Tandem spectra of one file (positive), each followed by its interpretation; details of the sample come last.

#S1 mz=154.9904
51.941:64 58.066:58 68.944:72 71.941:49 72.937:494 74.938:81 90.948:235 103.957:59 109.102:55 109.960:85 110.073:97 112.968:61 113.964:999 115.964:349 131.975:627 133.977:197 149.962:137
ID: Reads as inorganic or metal-containing ion. It comes off at 4.7 min.

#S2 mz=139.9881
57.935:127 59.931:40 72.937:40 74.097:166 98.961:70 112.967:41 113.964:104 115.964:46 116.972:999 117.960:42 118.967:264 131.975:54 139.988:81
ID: Reads as inorganic or metal-containing ion. It comes off at 4.6 min.

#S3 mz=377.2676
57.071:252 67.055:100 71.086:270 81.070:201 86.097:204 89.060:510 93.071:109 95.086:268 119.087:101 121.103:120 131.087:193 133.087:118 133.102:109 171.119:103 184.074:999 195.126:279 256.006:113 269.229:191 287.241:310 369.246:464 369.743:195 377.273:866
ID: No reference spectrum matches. Formula: undetermined. Low-mass fragments fit 119.087 C9H11+, 95.086 C7H11+, 93.071 C7H9+, 89.060 C4H9O2+, 86.097 C5H12N+, 81.070 C6H9+, 71.086 C5H11+, 57.071 C4H9+. Possible markers: 89.060 (polyethylene glycol unit). It comes off at 4.7 min.

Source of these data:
Sample origin: Mus musculus
Instrument: Q-Exactive
Preparation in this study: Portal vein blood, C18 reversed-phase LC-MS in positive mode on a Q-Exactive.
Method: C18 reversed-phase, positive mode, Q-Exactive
Treatment: air (control)
Genotype: LDLR knockout
Medium: high-fat diet
Latitude and longitude as deposited: 32.84 N, 117.26 W
Material: portal vein blood
Time: 4 weeks
Dataset: Mouse Blood Metabolites
Tags: Mouse, Blood
